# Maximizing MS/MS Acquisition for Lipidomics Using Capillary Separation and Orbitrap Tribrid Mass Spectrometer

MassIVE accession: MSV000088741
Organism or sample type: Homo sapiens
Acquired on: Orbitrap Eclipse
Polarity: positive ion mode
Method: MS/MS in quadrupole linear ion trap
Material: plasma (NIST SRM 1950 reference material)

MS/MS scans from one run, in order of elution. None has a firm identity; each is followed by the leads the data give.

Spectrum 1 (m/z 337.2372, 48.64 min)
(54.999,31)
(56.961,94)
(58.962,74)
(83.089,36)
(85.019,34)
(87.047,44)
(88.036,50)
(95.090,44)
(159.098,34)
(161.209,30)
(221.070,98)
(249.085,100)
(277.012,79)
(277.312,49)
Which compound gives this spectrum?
Best ion formula, uncertain: C20H33O4+. Some main peaks are unassigned, so the spectrum may be mixed.

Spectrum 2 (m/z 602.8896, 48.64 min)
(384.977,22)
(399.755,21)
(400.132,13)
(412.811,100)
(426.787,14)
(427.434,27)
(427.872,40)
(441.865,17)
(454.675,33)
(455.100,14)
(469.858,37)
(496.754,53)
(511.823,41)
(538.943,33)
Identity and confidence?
Likely inorganic or metal-containing ion.

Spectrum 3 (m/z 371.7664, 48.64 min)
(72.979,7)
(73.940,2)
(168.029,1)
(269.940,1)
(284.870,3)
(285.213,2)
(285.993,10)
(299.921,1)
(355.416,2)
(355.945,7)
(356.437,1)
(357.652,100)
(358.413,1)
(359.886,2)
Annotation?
Likely inorganic or metal-containing ion.

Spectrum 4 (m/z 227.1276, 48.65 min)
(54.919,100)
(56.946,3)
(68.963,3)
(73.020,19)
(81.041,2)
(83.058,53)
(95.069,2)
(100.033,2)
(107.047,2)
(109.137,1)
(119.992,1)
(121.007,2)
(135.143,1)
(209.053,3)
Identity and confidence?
The ion is C12H19O4+. A better scan would help confirm this. Some main peaks are unassigned, so the spectrum may be mixed.

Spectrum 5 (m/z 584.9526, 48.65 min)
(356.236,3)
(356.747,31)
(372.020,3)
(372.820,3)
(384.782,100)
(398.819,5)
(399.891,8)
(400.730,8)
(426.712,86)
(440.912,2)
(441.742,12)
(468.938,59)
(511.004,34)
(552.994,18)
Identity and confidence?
Likely inorganic or metal-containing ion.

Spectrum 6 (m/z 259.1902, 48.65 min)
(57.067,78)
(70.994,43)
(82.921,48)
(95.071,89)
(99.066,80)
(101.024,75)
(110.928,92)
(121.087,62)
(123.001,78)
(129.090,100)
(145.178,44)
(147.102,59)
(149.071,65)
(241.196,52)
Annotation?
Best ion formula, uncertain: C14H27O4+. Some main peaks are unassigned, so the spectrum may be mixed.

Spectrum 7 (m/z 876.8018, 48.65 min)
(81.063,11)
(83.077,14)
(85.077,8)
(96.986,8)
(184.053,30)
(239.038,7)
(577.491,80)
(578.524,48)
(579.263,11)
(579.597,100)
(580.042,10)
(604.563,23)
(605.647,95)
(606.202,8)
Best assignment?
Best ion formula, uncertain: C55H106NO6+.

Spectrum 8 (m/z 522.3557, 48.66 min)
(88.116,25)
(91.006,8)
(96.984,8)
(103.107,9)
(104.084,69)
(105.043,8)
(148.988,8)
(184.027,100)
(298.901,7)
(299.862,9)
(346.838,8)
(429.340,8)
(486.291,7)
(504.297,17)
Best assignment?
Best ion formula, uncertain: C26H53NO7P+. A better scan would help confirm this.

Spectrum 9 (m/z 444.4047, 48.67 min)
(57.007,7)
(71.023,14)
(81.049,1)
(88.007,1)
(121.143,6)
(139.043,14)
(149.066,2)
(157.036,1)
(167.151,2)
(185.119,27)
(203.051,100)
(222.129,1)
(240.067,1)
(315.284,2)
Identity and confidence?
The ion is C26H54NO4+. A better scan would help confirm this.

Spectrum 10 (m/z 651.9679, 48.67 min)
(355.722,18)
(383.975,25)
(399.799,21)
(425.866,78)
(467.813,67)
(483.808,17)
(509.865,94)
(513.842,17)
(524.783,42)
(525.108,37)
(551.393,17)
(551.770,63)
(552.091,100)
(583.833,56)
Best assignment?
Likely inorganic or metal-containing ion.

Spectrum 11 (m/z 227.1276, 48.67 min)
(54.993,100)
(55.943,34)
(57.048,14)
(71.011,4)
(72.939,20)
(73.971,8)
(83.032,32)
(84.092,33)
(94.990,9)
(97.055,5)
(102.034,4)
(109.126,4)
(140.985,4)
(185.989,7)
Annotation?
The ion is C12H19O4+. A better scan would help confirm this. Some main peaks are unassigned, so the spectrum may be mixed.

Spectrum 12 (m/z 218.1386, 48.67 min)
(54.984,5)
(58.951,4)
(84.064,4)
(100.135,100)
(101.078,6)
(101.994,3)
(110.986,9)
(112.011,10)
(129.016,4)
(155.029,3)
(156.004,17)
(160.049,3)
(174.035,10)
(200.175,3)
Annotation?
Best ion formula, uncertain: C10H20NO4+. Some main peaks are unassigned, so the spectrum may be mixed.

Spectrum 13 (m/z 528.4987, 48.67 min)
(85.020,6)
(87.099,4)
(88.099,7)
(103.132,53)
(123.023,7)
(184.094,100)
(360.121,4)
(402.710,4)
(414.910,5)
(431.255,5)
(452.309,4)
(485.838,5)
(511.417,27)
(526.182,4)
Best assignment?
Best ion formula, uncertain: C32H66NO4+. A better scan would help confirm this. Some main peaks are unassigned, so the spectrum may be mixed.

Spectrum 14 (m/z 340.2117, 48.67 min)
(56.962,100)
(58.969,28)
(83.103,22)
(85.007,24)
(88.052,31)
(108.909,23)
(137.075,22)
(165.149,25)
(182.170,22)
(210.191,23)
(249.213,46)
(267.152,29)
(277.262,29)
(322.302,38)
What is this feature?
Best ion formula, uncertain: C18H30NO5+.

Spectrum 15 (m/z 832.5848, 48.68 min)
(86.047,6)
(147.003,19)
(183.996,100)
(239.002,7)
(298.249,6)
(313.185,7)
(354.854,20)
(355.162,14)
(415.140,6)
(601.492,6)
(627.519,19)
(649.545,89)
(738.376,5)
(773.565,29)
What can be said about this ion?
Best ion formula, uncertain: C48H83NO8P+.

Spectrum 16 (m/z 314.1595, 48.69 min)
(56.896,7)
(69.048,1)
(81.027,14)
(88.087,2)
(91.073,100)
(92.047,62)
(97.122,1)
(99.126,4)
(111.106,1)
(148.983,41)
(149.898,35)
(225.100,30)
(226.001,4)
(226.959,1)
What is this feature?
Best ion formula, uncertain: C15H24NO6+. A better scan would help confirm this. Some main peaks are unassigned, so the spectrum may be mixed.

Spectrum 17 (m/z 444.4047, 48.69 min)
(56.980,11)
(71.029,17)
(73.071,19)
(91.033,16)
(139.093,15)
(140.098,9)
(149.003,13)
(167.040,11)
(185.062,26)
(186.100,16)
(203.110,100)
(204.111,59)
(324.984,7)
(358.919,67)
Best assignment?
The ion is C26H54NO4+. A better scan would help confirm this. Some main peaks are unassigned, so the spectrum may be mixed.

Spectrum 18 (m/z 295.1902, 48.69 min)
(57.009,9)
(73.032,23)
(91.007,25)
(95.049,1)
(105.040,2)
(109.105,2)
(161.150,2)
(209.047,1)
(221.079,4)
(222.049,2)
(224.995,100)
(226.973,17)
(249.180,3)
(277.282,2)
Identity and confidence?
Likely siloxane background ion. A better scan would help confirm this.

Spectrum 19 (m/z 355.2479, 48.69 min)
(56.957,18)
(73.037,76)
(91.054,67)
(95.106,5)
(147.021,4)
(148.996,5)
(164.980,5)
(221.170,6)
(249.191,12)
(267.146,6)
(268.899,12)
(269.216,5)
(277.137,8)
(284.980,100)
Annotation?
Best ion formula, uncertain: C20H35O5+. This ion alone may not settle the call. Some main peaks are unassigned, so the spectrum may be mixed.

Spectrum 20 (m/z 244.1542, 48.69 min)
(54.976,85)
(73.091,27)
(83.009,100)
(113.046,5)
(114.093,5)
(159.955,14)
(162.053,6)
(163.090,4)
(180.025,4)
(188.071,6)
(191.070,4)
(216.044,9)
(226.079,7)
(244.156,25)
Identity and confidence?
The ion is C12H22NO4+. A better scan would help confirm this. Some main peaks are unassigned, so the spectrum may be mixed.

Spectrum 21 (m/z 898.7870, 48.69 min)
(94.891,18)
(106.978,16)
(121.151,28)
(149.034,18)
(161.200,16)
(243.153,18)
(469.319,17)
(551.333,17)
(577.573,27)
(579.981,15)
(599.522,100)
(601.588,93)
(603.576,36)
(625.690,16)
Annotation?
Best ion formula, uncertain: C57H104NO6+.

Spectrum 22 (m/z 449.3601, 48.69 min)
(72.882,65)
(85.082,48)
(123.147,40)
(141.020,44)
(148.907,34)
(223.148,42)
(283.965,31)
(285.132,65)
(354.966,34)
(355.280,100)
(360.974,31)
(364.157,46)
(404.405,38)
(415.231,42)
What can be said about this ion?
The ion is C26H50NaO4+. This ion alone may not settle the call. Some main peaks are unassigned, so the spectrum may be mixed.

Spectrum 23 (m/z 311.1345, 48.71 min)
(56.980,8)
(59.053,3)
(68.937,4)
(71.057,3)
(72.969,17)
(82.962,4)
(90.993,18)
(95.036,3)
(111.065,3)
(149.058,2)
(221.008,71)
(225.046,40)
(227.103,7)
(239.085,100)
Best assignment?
Likely siloxane background ion. A better scan would help confirm this.

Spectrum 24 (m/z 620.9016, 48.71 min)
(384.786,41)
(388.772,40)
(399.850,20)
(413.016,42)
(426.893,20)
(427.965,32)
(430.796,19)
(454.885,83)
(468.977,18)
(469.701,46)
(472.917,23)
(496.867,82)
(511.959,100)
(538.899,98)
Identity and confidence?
Likely inorganic or metal-containing ion.

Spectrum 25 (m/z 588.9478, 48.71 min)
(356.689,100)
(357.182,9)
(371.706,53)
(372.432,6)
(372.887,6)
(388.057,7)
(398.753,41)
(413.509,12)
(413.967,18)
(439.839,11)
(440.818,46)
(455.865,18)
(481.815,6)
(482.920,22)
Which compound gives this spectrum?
Likely inorganic or metal-containing ion.

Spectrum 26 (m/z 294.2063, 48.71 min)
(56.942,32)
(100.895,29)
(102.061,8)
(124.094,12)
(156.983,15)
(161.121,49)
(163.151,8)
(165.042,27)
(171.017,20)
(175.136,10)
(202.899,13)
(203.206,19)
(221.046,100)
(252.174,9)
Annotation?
Best ion formula, uncertain: C17H28NO3+. Some main peaks are unassigned, so the spectrum may be mixed.

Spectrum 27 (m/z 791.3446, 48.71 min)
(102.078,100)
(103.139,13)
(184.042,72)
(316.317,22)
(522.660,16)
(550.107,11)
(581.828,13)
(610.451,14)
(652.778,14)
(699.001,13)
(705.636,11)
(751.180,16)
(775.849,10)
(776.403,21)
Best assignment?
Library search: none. Formula: undetermined.

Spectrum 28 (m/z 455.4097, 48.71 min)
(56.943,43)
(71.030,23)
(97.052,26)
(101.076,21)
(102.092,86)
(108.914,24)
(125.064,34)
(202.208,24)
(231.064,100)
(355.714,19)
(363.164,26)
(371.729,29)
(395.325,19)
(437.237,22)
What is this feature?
Best ion formula, uncertain: C28H55O4+.

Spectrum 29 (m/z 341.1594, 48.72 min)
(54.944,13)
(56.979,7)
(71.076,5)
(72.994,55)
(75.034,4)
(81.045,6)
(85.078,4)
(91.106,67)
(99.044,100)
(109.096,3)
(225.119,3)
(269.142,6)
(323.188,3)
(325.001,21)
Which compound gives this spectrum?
Best ion formula, uncertain: C17H25O7+. Some main peaks are unassigned, so the spectrum may be mixed.
